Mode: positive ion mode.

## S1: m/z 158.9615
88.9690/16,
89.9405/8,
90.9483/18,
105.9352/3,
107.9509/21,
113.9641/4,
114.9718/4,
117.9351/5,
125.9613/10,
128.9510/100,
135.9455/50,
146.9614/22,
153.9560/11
Reads as inorganic or metal-containing ion. (p = 0.80). Retention time: 0.3 min.

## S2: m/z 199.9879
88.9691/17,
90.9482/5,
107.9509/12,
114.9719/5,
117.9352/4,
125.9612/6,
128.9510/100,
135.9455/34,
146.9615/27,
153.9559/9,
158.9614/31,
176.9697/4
Reads as inorganic or metal-containing ion. (p = 0.80). Retention time: 0.3 min.

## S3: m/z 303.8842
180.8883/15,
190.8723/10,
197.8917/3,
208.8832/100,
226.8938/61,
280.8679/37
Reads as inorganic or metal-containing ion. (p = 0.80). Retention time: 0.3 min.

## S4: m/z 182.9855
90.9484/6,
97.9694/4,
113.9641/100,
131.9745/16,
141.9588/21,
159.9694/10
Reads as inorganic or metal-containing ion. (p = 0.80). Retention time: 0.3 min.

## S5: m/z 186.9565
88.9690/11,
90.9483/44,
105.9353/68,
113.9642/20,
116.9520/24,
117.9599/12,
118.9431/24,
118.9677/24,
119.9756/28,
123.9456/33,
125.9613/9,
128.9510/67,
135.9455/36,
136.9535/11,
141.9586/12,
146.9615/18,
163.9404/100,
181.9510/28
Reads as inorganic or metal-containing ion. (p = 0.80). Retention time: 0.5 min.

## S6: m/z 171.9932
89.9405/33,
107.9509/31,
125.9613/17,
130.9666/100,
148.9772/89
Reads as inorganic or metal-containing ion. (p = 0.80). Retention time: 0.5 min.

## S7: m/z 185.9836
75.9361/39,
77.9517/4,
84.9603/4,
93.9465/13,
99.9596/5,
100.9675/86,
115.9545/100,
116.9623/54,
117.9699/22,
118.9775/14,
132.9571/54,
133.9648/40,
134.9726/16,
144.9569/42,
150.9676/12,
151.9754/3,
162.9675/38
Reads as inorganic or metal-containing ion. (p = 0.80). Retention time: 0.5 min.

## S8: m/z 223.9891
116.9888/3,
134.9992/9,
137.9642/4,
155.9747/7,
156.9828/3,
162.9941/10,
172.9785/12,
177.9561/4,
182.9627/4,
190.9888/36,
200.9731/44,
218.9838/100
Reads as inorganic or metal-containing ion. (p = 0.80). Retention time: 0.5 min.

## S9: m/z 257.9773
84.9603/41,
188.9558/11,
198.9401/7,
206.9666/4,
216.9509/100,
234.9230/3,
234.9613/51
Reads as inorganic or metal-containing ion. (p = 0.80). Retention time: 0.5 min.

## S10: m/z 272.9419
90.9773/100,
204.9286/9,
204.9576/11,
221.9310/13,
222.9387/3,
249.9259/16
Reads as inorganic or metal-containing ion. (p = 0.80). Retention time: 0.5 min.

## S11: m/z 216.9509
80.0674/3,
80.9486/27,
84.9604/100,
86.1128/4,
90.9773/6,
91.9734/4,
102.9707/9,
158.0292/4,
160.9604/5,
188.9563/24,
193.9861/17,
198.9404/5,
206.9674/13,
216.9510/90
Reads as inorganic or metal-containing ion. (p = 0.80). Retention time: 0.5 min.

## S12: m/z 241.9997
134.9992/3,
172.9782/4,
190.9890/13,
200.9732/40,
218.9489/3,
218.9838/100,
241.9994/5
Reads as inorganic or metal-containing ion. (p = 0.80). Retention time: 0.5 min.

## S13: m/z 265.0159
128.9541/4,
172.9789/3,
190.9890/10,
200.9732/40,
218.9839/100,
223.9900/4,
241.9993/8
Reads as metal adduct ion. (p = 0.66). Retention time: 0.5 min.

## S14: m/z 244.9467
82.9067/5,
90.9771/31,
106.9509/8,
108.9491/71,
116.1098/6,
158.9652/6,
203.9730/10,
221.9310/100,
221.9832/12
Reads as inorganic or metal-containing ion. (p = 0.80). Retention time: 0.5 min.

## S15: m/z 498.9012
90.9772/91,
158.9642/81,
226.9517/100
Likely salt cluster ion: C7H3O10F6Na6+. (p = 0.96). Retention time: 0.6 min.

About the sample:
Species: Stachytarpheta cayennensis
Acquired on: Q Exactive
Sample metadata: material: plant; extract: methanol-water (4:1); method: C18 reverse phase, positive mode, Q Exactive; latitude and longitude as deposited: 21.64 N, 158.07 W
Dataset: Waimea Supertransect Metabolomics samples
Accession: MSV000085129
